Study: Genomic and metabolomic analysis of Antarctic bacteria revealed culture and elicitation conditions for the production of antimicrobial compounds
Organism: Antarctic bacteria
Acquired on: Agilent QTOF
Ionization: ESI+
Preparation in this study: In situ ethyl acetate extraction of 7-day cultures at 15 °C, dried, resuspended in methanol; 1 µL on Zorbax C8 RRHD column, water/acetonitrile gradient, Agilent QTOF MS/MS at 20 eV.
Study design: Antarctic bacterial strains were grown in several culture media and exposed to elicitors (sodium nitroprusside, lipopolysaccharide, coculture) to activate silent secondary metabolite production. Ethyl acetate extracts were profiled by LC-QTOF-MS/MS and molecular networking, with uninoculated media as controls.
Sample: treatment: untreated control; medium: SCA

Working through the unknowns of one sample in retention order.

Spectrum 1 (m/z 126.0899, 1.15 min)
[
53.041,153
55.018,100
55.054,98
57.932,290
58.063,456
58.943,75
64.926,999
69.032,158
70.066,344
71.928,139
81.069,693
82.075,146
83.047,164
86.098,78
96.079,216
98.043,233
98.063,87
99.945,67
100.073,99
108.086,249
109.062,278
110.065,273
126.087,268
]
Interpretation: Tentative composition C7H12NO+. This scan alone may not settle the call.

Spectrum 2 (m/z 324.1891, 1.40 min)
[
55.055,66 "C4H7+"
58.064,100 "C3H8N+"
59.068,48
83.084,69 "C6H11+"
84.041,99 "C2H7NNaO+"
89.056,25
96.084,30
109.066,55
137.062,65
168.109,69 "C6H15N3NaO+"
169.109,40
170.133,78
171.128,49
189.122,32 "C8H17N2O3+"
193.098,25
196.106,619
197.105,167
208.108,26
209.132,40
239.136,59
266.123,32
279.102,53
280.198,134 "C13H27N3NaO2+"
281.197,39
295.148,25
299.127,34
309.172,68
324.189,999 "precursor"
]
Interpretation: Tentative composition C14H27N3NaO4+. This spectrum alone may not be enough to confirm it. (p = 0.64)

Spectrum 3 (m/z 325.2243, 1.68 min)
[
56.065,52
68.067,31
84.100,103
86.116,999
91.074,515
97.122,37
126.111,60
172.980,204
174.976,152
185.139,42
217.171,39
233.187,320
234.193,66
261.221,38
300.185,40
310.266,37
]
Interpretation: The ion is C21H29N2O+. This scan alone may not settle the call. Some main peaks are unassigned, so the spectrum may be mixed.

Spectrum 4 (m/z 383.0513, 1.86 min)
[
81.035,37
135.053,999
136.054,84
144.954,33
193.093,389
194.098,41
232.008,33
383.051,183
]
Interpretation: Ranked ion formulas (unconfirmed): C13H16N2NaO8S+ (91% of fragment height).

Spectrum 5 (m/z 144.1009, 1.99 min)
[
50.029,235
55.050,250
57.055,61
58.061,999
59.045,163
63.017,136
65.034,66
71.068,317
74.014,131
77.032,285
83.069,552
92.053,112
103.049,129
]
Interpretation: Tentative composition C7H14NO2+. Some main peaks are unassigned, so the spectrum may be mixed.

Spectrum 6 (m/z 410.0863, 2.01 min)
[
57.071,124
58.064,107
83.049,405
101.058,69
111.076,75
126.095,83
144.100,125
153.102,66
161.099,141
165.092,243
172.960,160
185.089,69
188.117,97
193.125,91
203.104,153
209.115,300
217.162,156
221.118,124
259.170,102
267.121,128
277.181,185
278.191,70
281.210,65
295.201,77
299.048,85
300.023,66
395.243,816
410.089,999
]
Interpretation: Low-mass fragments fit 58.064 C3H8N+, 57.071 C4H9+.

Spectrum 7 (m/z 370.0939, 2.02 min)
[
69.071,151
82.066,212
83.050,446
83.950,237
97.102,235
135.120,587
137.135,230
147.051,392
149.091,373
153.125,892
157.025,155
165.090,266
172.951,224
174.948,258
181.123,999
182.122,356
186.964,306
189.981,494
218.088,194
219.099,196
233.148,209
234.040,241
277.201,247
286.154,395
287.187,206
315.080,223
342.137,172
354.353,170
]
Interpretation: Low-mass fragments fit 97.102 C7H13+, 83.050 C5H7O+, 82.066 C5H8N+.

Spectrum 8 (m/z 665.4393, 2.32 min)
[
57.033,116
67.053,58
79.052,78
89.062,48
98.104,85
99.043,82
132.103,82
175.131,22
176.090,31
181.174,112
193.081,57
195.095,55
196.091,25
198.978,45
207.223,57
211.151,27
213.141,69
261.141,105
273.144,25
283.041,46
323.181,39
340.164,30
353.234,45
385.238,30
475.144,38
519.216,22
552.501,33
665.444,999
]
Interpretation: Tentative composition C32H66NaO12+. This ion alone may not settle the call.

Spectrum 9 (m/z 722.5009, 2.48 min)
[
57.069,73 "C4H9+"
71.085,257 "C5H11+"
85.101,136 "C6H13+"
87.045,147 "C4H7O2+"
89.059,999 "C4H9O2+"
90.062,51
91.063,42
120.085,35
121.064,73 "C8H9O+"
131.068,30
133.084,395 "C6H13O3+"
134.091,45
147.078,92
149.094,36
165.089,37
165.125,30
175.096,37
177.113,54 "C8H17O4+"
193.118,63
247.206,103 "C17H27O+"
291.234,198
292.236,34
]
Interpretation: Tentatively CCCCCCCCCc1ccc(OCCOCCOCCOCCOCCOCCOCCOCCOCCOCCOCCO)cc1 or a related isomer (C37H68O12, [M+NH4]+). Class: Phenol ethers. (p = 0.52).
Candidates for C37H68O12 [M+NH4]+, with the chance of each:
37% CCCCCCCCCc1ccc(OCCOCCOCCOCCOCCOCCOCCOCCOCCOCCOCCO)cc1
11% CCCCCCC(C)(C)c1ccc(OCCOCCOCCOCCOCCOCCOCCOCCOCCOCCOCCO)cc1
6% CCC(C)CCC(CC)c1ccc(OCCOCCOCCOCCOCCOCCOCCOCCOCCOCCOCCO)cc1
46% something else

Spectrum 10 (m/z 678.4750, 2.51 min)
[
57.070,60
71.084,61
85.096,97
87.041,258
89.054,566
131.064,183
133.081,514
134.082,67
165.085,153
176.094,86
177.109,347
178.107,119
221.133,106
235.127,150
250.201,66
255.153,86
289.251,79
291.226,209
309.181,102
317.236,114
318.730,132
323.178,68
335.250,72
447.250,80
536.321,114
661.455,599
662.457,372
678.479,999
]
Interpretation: C35H68NO11+; most likely C35H64O11 as [M+NH4]+. No structure assigned.

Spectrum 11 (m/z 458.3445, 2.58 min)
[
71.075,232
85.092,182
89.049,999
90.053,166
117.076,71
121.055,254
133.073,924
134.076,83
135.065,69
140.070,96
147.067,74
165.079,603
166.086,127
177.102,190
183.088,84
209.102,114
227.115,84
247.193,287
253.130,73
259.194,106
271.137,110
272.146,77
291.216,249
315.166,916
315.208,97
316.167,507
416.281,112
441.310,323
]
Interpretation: Tentative composition C25H48NO6+. This ion alone may not settle the call.

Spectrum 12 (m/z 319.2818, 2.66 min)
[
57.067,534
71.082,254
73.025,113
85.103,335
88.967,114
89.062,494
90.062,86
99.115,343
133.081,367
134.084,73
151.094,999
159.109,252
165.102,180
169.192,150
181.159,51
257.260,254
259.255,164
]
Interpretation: Low-mass fragments fit 99.115 C7H15+, 85.103 C6H13+.

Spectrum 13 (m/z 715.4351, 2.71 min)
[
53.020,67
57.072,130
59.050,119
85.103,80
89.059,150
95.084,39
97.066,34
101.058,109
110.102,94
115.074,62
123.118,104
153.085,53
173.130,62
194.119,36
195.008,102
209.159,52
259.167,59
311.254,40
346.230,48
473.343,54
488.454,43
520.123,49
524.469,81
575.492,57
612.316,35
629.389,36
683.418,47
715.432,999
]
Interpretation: Low-mass fragments fit 123.118 C9H15+, 97.066 C6H9O+, 89.059 C4H9O2+, 59.050 C3H7O+. Often a marker: 89.059 (polyethylene glycol unit); isomers are possible.

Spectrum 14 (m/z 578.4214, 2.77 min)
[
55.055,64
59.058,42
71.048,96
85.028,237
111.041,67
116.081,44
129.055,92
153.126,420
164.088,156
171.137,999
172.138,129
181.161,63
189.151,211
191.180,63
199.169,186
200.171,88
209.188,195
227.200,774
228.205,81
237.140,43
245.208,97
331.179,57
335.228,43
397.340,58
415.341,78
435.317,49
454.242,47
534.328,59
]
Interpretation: Low-mass fragments fit 85.028 C4H5O2+, 55.055 C4H7+.

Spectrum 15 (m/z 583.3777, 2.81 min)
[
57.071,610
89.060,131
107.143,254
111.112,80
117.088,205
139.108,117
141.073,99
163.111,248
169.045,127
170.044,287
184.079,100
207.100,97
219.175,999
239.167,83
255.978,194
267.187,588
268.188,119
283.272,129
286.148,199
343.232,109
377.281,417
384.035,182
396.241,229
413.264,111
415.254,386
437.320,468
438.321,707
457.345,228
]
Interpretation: The ion is C30H56NaO9+. This scan alone may not settle the call.

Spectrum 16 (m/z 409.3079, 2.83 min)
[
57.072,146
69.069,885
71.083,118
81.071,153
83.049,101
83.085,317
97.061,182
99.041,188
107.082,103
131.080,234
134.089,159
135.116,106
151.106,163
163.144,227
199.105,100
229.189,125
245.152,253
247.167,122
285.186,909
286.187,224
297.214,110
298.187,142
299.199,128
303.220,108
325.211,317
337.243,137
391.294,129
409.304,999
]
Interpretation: Low-mass fragments fit 151.106 C5H15N2O3+, 131.080 C5H11N2O2+, 83.085 C6H11+, 81.071 C6H9+, 69.069 C5H9+.

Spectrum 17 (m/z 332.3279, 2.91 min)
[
55.022,20
57.069,32 "C4H9+"
58.066,165 "C3H8N+"
59.050,32
67.054,54 "C5H7+"
68.053,27
69.068,57 "C5H9+"
81.069,146 "C6H9+"
83.084,47 "C6H11+"
87.080,33
91.054,553 "C7H7+"
95.087,124 "C7H11+"
107.082,28
121.103,17
133.103,25
135.113,37
137.128,28
147.113,23
151.141,17
159.112,20
195.135,31
240.270,248 "C16H34N+"
241.267,77
241.279,69
332.329,999 "precursor"
]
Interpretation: Tentatively dodecyl-[(4-ethylphenyl)methyl]-dimethylazanium, CCCCCCCCCCCC[N+](C)(C)Cc1ccc(CC)cc1 or a related isomer (C23H42N, [M]+). Class: Benzene and substituted derivatives. This scan alone may not settle the call. (p = 0.64).
Candidates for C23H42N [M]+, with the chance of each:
64% dodecyl-[(4-ethylphenyl)methyl]-dimethylazanium, CCCCCCCCCCCC[N+](C)(C)Cc1ccc(CC)cc1
36% something else

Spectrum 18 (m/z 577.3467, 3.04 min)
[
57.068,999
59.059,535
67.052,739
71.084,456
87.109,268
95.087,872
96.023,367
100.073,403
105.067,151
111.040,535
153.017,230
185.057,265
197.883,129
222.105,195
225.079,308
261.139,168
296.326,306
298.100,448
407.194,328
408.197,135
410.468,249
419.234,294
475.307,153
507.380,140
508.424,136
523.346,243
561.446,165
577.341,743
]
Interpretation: Low-mass fragments fit 95.087 C7H11+, 71.084 C5H11+, 59.059 C2H7N2+, 57.068 C4H9+.

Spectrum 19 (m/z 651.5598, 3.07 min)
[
57.032,63 "C3H5O+"
59.058,76
70.063,130
71.084,82 "C5H11+"
97.075,56 "C5H9N2+"
103.074,162 "C5H11O2+"
115.087,879 "C5H11N2O+"
116.070,165 "C5H10NO2+"
125.094,58
125.131,90 "C9H17+"
137.077,181
141.069,97 "C11H9+"
174.949,53
187.127,82
239.237,61 "C16H31O+"
316.227,83 "C20H30NO2+"
351.299,125 "C21H39N2O2+"
352.294,169
367.291,77 "C21H39N2O3+"
369.314,73
378.328,102
395.328,102 "C23H43N2O3+"
484.786,81
550.019,49
552.317,53
633.549,52 "C39H73N2O4+"
634.597,65
651.562,999 "precursor"
]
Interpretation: Tentative composition C39H75N2O5+. This scan alone may not settle the call. (p = 0.61).
Candidates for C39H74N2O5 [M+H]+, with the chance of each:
7% CCCCCCC=CCCCCCCCC(CC(=O)NC(CCCN)C(=O)O)OC(=O)CCCCCCCCCCCCCCC (in silico)
3% CCCCCCCCC=CC(CCCCCCC(=O)NC(CCCN)C(=O)O)OC(=O)CCCCCCCCCCCCCCC
90% something else
